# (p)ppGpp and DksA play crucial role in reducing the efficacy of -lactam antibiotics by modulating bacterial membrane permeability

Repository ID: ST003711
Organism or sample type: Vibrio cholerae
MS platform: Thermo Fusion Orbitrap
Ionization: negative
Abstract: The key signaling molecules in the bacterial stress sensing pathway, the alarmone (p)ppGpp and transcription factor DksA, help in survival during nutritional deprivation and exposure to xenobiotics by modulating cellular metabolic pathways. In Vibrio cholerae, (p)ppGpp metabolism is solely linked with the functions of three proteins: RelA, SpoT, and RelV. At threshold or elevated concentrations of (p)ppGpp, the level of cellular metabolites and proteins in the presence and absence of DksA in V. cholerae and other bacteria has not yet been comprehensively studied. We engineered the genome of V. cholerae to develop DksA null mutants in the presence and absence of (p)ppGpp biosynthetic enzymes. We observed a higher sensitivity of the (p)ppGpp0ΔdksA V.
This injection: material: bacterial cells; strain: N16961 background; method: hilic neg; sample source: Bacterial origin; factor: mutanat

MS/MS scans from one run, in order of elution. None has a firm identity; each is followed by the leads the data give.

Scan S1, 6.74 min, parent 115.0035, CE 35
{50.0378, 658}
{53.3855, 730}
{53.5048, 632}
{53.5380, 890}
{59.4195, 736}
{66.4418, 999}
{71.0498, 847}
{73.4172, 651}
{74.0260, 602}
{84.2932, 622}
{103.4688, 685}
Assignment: Tentative composition C4H3O4-. This scan alone may not settle the call. Much of the strong signal is not assigned to this ion. The spectrum may be mixed.

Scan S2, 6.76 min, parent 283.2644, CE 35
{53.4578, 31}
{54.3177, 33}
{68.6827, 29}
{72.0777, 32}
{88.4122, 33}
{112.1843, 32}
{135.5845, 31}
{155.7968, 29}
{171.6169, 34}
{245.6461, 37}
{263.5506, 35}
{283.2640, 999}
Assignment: Tentative composition C18H35O2-. This scan alone may not settle the call.

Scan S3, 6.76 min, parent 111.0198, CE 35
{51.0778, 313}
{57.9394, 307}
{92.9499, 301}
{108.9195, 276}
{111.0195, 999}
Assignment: Reads as inorganic or metal-containing ion. (p = 0.65)

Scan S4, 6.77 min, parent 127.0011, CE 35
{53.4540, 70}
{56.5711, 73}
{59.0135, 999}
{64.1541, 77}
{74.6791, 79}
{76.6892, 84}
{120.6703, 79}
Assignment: Tentative composition C3H4NaO4-. Another ion of the same compound would help confirm this. (p = 0.75).
Peak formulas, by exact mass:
59.0135: C2H3O2- (loss of CHNaO2)

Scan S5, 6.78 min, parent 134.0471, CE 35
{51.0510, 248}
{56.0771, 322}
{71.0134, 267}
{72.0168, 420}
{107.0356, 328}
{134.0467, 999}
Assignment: Tentative composition C5H4N5-. This scan alone may not settle the call.

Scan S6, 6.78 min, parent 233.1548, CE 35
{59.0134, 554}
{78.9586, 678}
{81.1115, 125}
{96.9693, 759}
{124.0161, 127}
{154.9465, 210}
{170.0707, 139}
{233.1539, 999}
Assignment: Tentative composition C15H21O2-. This scan alone may not settle the call. Much of the strong signal is not assigned to this ion. The spectrum may be mixed.

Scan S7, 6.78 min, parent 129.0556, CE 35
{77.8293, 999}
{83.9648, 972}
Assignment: Composition C6H9O3-; not identified further. This scan alone may not settle the call. Much of the strong signal is not assigned to this ion.

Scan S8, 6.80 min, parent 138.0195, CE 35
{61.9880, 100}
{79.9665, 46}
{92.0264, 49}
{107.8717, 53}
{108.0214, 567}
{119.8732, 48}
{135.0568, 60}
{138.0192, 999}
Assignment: Composition C6H4NO3-; not identified further.
